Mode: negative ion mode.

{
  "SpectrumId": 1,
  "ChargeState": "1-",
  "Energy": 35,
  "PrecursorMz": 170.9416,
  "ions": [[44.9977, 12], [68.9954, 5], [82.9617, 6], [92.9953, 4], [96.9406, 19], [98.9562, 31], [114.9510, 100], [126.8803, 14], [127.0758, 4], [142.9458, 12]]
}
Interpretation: Likely inorganic or metal-containing ion. Confidence 0.80. Retention 6.0 min.

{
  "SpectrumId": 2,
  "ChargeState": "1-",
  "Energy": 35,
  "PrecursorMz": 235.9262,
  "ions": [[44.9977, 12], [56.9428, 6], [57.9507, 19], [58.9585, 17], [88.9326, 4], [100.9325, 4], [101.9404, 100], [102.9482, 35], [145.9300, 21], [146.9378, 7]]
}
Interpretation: Likely inorganic or metal-containing ion. Confidence 0.80. Retention 6.1 min.

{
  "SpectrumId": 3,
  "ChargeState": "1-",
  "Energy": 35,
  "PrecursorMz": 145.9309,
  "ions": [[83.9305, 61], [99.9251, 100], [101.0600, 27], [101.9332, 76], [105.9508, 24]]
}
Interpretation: Likely inorganic or metal-containing ion. Confidence 0.80. Retention 6.1 min.

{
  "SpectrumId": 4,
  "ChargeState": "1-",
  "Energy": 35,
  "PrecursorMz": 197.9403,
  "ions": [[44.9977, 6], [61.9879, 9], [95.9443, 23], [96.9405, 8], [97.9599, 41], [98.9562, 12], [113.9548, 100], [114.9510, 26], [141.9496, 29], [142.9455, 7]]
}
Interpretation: Likely inorganic or metal-containing ion. Confidence 0.80. Retention 6.1 min.

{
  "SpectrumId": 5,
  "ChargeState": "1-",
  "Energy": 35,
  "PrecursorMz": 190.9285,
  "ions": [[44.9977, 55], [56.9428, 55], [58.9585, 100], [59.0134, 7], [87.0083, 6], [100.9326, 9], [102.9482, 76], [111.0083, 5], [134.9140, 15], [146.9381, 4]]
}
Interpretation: Likely inorganic or metal-containing ion. Confidence 0.80. Retention 6.1 min.

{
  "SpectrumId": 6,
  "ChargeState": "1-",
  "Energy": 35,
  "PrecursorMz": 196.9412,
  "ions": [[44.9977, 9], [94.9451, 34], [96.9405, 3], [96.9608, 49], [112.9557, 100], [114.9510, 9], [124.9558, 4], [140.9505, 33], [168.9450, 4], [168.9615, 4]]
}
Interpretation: Likely inorganic or metal-containing ion. Confidence 0.80. Retention 6.1 min.

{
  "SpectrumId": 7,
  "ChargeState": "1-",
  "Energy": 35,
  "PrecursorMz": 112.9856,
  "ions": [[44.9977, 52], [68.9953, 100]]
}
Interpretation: Likely Trifluoroacetic acid, O=C(O)C(F)(F)F (C2HF3O2, [M-H]-). Likely class: Carboxylic acids and derivatives. Confidence 0.81. Retention 6.1 min.
Assigned peaks: 68.9953 CF3-
Possible structures for C2HF3O2 [M-H]- (probability): Trifluoroacetic acid, O=C(O)C(F)(F)F (0.81) | none of these (0.19)

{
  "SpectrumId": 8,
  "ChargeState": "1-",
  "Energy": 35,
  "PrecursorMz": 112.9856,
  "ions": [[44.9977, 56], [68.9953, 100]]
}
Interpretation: Likely Trifluoroacetic acid, O=C(O)C(F)(F)F (C2HF3O2, [M-H]-). Likely class: Carboxylic acids and derivatives. Confidence 0.81. Retention 6.0 min.
Assigned peaks: 68.9953 CF3-
Possible structures for C2HF3O2 [M-H]- (probability): Trifluoroacetic acid, O=C(O)C(F)(F)F (0.81) | none of these (0.19)

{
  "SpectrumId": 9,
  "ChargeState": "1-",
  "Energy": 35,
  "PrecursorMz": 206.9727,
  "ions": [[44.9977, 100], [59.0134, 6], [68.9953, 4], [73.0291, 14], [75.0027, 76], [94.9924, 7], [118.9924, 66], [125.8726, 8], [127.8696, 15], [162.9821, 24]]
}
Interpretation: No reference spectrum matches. Formula: undetermined. Precursor loses CO2 to 162.9821. Retention 6.1 min.

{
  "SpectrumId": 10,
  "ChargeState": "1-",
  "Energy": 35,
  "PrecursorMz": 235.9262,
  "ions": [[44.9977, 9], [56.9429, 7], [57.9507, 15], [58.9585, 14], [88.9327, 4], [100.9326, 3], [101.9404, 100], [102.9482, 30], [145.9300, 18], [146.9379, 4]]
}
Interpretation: Likely inorganic or metal-containing ion. Confidence 0.80. Retention 6.0 min.

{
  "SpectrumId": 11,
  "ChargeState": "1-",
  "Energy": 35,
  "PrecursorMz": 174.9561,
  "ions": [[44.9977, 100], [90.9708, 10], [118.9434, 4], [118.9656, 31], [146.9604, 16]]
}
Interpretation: Likely inorganic or metal-containing ion. Confidence 0.80. Retention 6.1 min.

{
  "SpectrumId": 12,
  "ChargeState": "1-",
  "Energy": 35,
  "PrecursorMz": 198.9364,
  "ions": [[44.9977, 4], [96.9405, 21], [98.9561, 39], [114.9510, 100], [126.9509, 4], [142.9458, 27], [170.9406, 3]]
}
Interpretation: Likely inorganic or metal-containing ion. Confidence 0.80. Retention 6.0 min.

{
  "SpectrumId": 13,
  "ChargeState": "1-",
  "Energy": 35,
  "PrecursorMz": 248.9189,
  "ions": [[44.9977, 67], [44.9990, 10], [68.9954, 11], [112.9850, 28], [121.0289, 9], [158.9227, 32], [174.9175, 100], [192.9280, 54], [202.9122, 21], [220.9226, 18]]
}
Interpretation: Likely inorganic or metal-containing ion. Confidence 0.80. Retention 6.0 min.

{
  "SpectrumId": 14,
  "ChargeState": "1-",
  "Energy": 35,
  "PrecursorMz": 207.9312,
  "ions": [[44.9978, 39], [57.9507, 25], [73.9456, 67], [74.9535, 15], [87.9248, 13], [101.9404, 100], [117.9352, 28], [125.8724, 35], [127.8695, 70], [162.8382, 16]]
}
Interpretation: Likely inorganic or metal-containing ion. Confidence 0.80. Retention 6.0 min.

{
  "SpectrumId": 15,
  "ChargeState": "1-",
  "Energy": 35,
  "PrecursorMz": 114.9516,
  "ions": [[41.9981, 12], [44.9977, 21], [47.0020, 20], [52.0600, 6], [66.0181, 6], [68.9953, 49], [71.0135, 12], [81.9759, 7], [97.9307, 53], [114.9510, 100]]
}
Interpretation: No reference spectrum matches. Formula: undetermined. Retention 6.0 min.

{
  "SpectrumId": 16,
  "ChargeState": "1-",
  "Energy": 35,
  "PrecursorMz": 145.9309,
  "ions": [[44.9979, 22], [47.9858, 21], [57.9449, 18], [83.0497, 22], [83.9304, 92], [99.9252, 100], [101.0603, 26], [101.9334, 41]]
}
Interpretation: Likely inorganic or metal-containing ion. Confidence 0.80. Retention 6.1 min.

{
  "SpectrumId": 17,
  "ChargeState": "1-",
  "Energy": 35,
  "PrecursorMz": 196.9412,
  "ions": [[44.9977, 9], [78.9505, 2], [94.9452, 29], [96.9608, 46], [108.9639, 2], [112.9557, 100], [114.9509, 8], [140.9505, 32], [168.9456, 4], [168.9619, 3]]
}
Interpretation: Likely inorganic or metal-containing ion. Confidence 0.80. Retention 6.0 min.

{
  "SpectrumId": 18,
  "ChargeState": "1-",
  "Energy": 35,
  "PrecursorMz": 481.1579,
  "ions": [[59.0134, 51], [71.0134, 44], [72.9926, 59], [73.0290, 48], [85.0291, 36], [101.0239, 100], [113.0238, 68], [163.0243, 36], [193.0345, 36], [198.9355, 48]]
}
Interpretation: Ion C20H25N4O10-, likely [M-H]- of C20H26N4O10; structure open. Likely class: Organooxygen compounds. This scan alone may not settle the call. Confidence 0.90. Retention 6.1 min.
Assigned peaks: 59.0134 C2H3O2- | 71.0134 C3H3O2- | 72.9926 C2HO3- | 73.0290 C3H5O2- | 85.0291 C4H5O2- | 101.0239 C4H5O3- | 113.0238 C5H5O3- | 193.0345 C6H9O7-

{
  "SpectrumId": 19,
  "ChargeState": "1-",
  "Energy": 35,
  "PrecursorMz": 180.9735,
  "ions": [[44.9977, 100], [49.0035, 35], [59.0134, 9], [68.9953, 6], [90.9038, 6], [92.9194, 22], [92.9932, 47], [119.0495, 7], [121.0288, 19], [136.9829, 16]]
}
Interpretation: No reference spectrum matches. Formula: undetermined. Precursor loses CO2 to 136.9829. Retention 6.0 min.

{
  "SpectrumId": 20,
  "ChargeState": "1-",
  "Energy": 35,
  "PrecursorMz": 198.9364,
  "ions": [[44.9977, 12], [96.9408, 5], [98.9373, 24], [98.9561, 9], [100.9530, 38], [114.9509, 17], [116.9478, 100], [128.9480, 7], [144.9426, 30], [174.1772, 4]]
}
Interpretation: Likely inorganic or metal-containing ion. Confidence 0.80. Retention 6.1 min.

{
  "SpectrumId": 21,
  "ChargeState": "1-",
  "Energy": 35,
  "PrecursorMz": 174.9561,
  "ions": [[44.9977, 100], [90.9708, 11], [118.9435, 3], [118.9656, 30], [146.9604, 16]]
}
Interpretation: Likely inorganic or metal-containing ion. Confidence 0.80. Retention 6.0 min.

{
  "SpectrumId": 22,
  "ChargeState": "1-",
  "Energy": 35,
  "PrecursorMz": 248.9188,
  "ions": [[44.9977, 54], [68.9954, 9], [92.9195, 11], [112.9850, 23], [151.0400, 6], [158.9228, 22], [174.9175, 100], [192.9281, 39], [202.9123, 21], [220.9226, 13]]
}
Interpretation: Likely inorganic or metal-containing ion. Confidence 0.80. Retention 6.1 min.

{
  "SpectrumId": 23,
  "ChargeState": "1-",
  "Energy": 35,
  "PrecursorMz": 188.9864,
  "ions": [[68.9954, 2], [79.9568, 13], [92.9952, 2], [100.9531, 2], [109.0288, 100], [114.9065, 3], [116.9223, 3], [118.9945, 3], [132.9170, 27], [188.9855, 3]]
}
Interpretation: Ion C6H5O5S-, likely [M-H]- of C6H6O5S; structure open. This scan alone may not settle the call. Confidence 0.93. Retention 6.0 min.
Assigned peaks: 109.0288 C6H5O2- | 188.9855 precursor
Possible structures for C6H6O5S [M-H]- (probability): Pyrocatechol sulfate, O=S(=O)(O)Oc1ccccc1O (0.23) | Quinol sulfate, O=S(=O)(O)Oc1ccc(O)cc1 (0.11) | resorcinol sulfate, O=S(=O)(O)Oc1cccc(O)c1 (0.03) | none of these (0.63)

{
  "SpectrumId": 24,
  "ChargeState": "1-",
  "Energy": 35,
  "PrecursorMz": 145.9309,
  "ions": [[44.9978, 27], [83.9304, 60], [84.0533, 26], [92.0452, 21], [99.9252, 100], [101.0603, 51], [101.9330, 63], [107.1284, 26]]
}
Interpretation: Likely inorganic or metal-containing ion. Confidence 0.80. Retention 6.0 min.

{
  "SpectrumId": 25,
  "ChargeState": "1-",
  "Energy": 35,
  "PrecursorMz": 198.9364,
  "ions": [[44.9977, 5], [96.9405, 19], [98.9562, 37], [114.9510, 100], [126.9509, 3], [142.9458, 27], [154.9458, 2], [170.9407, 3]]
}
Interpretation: Likely inorganic or metal-containing ion. Confidence 0.80. Retention 6.1 min.

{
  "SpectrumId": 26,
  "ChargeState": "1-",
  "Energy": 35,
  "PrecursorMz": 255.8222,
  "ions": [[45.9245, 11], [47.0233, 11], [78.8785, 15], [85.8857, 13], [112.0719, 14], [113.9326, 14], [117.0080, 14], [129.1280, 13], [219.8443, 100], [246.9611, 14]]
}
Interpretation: Likely inorganic or metal-containing ion. Confidence 0.65. Retention 6.1 min.

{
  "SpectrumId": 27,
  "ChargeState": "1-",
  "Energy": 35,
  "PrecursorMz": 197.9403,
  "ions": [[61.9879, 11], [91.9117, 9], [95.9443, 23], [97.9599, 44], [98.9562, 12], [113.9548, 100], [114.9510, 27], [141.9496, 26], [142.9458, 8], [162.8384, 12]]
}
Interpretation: Likely inorganic or metal-containing ion. Confidence 0.80. Retention 6.0 min.

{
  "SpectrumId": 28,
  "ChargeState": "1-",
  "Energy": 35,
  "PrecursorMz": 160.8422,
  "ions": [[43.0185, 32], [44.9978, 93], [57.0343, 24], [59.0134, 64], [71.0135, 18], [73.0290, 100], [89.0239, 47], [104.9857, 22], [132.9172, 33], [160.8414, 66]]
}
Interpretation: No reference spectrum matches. Formula: undetermined. Retention 6.1 min.

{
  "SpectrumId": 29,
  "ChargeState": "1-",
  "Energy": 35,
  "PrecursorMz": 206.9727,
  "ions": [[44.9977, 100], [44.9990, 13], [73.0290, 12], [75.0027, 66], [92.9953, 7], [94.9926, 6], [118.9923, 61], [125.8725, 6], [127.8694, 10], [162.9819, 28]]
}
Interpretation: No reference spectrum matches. Formula: undetermined. Precursor loses CO2 to 162.9819. Retention 6.0 min.

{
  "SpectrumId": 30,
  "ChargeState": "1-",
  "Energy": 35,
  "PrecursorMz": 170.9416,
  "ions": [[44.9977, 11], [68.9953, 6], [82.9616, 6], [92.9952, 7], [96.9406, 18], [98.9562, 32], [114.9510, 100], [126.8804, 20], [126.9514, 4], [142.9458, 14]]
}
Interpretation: Likely inorganic or metal-containing ion. Confidence 0.80. Retention 6.1 min.

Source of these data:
Organism or sample type: Homo sapiens
Instrument: Thermo Orbitrap Fusion Lumos Tribrid
Run details: time: day 28 after CAR T infusion; material: bone marrow serum; method: reversed-phase negative; treatment: CD19 CAR T cell therapy; clinical group: leukemia, short-term responder to CD19 CAR T therapy; sample source: Bone marrow serum
Project: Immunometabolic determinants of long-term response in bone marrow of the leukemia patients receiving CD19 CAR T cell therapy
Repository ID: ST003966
